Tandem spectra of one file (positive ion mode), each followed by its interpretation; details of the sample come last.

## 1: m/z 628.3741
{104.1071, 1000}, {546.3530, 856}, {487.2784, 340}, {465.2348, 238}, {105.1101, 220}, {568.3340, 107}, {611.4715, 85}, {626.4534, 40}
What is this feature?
Tentatively Bemotrizinol, CCCCC(CC)COc1ccc(-c2nc(-c3ccc(OC)cc3)nc(-c3ccc(OCC(CC)CCCC)cc3O)n2)c(O)c1 (C38H49N3O5, [M+H]+). RT = 147 s.
Assigned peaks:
  104.1071 C5H14NO+
  465.2348 C27H33N2O5+
  487.2784 C30H37N3O3+•
  546.3530 C35H48NO4+ (C3H2N2O lost)

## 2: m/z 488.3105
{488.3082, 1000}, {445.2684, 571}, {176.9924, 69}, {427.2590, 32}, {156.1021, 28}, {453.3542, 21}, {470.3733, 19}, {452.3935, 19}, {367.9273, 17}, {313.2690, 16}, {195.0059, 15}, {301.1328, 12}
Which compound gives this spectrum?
C23H48NNaO6P+; most likely C23H48NO6P as [M+Na]+. No structure assigned. Likely class: Glycerophospholipids. RT = 177 s.
Assigned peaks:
  156.1021 C8H14NO2+
  176.9924 C3H7NaO5P+
  427.2590 C21H41NaO5P+ (C2H7NO lost)
  445.2684 C21H43NaO6P+ (C2H5N lost)
  488.3082 C23H48NNaO6P+ precursor

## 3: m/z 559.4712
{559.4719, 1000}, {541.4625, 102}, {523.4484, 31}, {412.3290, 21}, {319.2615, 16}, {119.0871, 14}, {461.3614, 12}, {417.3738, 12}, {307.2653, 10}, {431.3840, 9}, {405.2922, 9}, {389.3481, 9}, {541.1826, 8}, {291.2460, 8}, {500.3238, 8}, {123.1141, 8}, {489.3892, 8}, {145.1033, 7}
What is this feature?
Best ion formula, uncertain: C36H63O4+. This scan alone may not settle the call. RT = 186 s.
Assigned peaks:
  319.2615 C21H35O2+
  417.3738 C28H49O2+
  461.3614 C29H49O4+ (C7H14 lost)
  523.4484 C36H59O2+ (2 H2O lost)
  541.4625 C36H61O3+ (H2O lost)
  559.4719 C36H63O4+ precursor

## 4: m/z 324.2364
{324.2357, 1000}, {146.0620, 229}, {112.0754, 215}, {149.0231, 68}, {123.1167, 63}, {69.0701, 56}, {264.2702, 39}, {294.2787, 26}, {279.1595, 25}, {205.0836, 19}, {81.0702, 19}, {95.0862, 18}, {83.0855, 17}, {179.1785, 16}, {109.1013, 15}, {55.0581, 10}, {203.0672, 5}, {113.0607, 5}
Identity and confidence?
Tentative formulas, best first: C19H34NOS+ (score 0.52, explains 64%). The first would be C19H33NOS as [M+H]+. If C19H34NOS+: fragments: 179.1785 C13H23+, 146.0620 C6H12NOS+, 123.1167 C9H15+, 112.0754 C6H10NO+, 109.1013 C8H13+, 95.0862 C7H11+, 83.0855 C6H11+, 81.0702 C6H9+, 69.0701 C5H9+. RT = 213 s

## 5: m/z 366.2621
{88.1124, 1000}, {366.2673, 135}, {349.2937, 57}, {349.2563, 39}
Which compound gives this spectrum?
Best ion formula, uncertain: C21H36NO4+. RT = 205 s.
Assigned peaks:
  88.1124 C5H14N+
  366.2673 C21H36NO4+ precursor

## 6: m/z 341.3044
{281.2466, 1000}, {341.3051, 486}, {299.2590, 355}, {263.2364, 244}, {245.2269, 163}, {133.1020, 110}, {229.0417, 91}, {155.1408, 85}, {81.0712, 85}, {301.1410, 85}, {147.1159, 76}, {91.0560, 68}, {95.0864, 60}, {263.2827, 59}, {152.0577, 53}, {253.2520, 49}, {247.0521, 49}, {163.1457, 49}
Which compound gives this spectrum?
C21H41O3+; most likely C21H40O3 as [M+H]+. No structure assigned. RT = 172 s.
Assigned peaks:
  95.0864 C7H11+
  133.1020 C10H13+
  147.1159 C11H15+
  245.2269 C18H29+ (C3H12O3 lost)
  253.2520 C17H33O+ (C4H8O2 lost)
  263.2364 C18H31O+ (C3H10O2 lost)
  281.2466 C18H33O2+ (C3H8O lost)
  299.2590 C18H35O3+ (C3H6 lost)
  341.3051 C21H41O3+ precursor

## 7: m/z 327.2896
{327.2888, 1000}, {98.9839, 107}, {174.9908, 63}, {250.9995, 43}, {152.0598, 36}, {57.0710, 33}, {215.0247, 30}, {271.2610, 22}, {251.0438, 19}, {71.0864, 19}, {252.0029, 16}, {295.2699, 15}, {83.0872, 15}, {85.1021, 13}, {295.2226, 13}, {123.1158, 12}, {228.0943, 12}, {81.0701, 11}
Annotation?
Composition C20H39O3+; not identified further. Another ion of the same compound would help confirm this. RT = 187 s

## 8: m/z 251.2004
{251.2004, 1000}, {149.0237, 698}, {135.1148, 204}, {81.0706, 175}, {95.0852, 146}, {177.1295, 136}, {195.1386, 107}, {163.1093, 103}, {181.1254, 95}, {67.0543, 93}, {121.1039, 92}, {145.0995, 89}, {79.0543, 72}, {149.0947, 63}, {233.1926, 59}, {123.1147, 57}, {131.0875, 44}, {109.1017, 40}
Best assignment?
Best ion formula, uncertain: C16H27O2+. This scan alone may not settle the call. RT = 138 s

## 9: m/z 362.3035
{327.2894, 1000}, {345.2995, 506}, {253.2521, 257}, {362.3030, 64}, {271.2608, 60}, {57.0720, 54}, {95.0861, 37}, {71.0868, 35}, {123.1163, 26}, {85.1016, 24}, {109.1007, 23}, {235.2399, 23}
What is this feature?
Best ion formula, uncertain: C21H41NNaO2+. Another ion of the same compound would help confirm this. RT = 187 s.
Assigned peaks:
  253.2521 C17H33O+
  271.2608 C17H35O2+ (C4H6NNa lost)
  362.3030 C21H41NNaO2+ precursor

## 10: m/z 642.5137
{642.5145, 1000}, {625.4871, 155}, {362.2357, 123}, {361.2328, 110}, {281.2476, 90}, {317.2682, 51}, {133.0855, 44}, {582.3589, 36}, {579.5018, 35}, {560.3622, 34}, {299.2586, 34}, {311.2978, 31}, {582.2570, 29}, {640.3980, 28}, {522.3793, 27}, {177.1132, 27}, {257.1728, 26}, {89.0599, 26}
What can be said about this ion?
Losses from the precursor: NH3 to 625.4871. Small ions: 89.0599 C4H9O2+. Possible markers: 89.0599 (polyethylene glycol unit). RT = 176 s

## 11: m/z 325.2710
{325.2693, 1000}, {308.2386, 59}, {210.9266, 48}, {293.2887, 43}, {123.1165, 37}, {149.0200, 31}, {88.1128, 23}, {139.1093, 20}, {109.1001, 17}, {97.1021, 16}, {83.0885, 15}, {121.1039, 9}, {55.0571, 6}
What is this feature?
Small ions: 123.1165 C9H15+, 97.1021 C7H13+, 88.1128 C5H14N+. RT = 176 s

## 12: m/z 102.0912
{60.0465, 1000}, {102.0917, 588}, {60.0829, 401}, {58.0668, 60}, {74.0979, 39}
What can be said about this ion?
Best ion formula, uncertain: C5H12NO+. RT = 212 s

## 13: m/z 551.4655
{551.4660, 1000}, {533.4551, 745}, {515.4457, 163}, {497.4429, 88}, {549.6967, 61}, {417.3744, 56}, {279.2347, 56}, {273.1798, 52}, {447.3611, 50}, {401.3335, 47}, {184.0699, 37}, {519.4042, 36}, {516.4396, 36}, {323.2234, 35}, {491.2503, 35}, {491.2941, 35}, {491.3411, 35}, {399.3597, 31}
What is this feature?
Losses from the precursor: H2O to 533.4551, 2 H2O to 515.4457. RT = 188 s

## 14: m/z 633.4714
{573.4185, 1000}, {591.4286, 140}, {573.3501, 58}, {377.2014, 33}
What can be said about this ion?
Tentative formulas, best first: C38H65O7+ (score 0.38, explains 69%). RT = 135 s

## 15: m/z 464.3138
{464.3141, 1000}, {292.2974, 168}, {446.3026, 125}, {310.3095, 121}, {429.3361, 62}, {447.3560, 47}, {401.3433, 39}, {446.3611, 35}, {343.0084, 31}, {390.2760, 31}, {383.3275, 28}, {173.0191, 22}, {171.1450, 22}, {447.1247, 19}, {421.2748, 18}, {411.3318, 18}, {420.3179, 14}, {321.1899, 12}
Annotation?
Likely the lipid LPE O-18:2 (C23H46NO6P, [M+H]+). This scan alone may not settle the call. RT = 136 s.
Assigned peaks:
  292.2974 C20H38N+
  310.3095 C20H40NO+
  390.2760 C20H41NO4P+ (C3H6O2 lost)
  446.3026 C23H45NO5P+ (H2O lost)
  464.3141 C23H47NO6P+ precursor

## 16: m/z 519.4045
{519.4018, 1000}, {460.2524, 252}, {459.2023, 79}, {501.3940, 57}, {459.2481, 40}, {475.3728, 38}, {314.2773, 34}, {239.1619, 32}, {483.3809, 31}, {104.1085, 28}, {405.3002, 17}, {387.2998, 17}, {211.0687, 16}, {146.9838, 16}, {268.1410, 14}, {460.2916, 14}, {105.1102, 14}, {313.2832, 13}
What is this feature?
Losses from the precursor: H2O to 501.3940, 2 H2O to 483.3809. RT = 134 s

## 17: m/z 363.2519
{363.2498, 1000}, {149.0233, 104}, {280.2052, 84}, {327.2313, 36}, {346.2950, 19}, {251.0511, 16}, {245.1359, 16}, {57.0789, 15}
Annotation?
Composition C20H36NaO4+; not identified further. This scan alone may not settle the call. RT = 210 s

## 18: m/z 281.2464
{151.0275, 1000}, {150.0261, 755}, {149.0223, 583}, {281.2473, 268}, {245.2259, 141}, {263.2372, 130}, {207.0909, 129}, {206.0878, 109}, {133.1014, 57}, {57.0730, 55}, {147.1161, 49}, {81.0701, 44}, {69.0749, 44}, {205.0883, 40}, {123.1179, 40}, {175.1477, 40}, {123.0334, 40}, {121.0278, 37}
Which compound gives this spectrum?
Losses from the precursor: 2 H2O to 245.2259. RT = 192 s

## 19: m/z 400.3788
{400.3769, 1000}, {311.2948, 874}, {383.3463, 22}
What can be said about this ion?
Best ion formula, uncertain: C24H50NO3+. This scan alone may not settle the call. RT = 190 s.
Assigned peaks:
  311.2948 C20H39O2+ (C4H11NO lost)
  400.3769 C24H50NO3+ precursor

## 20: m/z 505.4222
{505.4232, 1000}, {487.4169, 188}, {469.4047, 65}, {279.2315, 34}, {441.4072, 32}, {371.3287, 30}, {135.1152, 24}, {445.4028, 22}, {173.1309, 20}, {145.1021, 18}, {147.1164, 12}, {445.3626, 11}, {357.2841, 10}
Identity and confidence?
Losses from the precursor: CH2O2 + H2O to 441.4072. Small ions: 147.1164 C11H15+, 145.1021 C11H13+. Tentative formulas, best first: C32H57O4+ (score 0.40, explains 76%). RT = 180 s

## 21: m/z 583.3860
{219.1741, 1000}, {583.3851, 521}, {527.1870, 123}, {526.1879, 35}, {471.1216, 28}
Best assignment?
Tentative formulas, best first: C32H55O9+ (score 0.25, explains 43%); C33H51N4O5+ (score 0.12, explains 51%). RT = 156 s

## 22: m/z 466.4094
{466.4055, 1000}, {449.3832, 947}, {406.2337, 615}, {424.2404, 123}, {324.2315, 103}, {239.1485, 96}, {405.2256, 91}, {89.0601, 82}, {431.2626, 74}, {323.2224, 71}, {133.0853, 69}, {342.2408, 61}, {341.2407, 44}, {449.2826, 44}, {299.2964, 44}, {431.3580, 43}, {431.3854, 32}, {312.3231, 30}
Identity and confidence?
Losses from the precursor: NH3 to 449.3832. Small ions: 89.0601 C4H9O2+. RT = 188 s

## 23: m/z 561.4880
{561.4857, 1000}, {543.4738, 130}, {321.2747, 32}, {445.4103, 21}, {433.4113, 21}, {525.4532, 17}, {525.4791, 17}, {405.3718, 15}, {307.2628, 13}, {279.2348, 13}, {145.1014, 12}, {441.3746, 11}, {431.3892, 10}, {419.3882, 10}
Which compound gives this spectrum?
Best ion formula, uncertain: C36H65O4+. RT = 208 s.
Assigned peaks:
  145.1014 C11H13+
  307.2628 C20H35O2+
  405.3718 C27H49O2+
  419.3882 C28H51O2+
  431.3892 C29H51O2+
  543.4738 C36H63O3+ (H2O lost)
  561.4857 C36H65O4+ precursor

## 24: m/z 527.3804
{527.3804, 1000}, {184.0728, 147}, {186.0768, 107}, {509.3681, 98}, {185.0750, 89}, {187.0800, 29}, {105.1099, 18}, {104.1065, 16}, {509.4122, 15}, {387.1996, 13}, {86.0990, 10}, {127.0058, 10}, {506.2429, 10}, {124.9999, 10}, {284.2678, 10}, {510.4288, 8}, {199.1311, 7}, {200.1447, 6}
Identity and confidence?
Losses from the precursor: H2O to 509.3681. Small ions: 104.1065 C5H14NO+. RT = 139 s

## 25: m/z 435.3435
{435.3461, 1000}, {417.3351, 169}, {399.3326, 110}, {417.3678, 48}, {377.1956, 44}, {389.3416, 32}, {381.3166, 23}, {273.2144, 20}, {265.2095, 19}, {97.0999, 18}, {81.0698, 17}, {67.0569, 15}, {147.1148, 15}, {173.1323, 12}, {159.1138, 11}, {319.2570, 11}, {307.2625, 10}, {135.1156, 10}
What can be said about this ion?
Small ions: 173.1323 C13H17+, 97.0999 C7H13+, 81.0698 C6H9+. RT = 139 s

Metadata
Method: QTOF positive mode
Run type: pooled QC
Study: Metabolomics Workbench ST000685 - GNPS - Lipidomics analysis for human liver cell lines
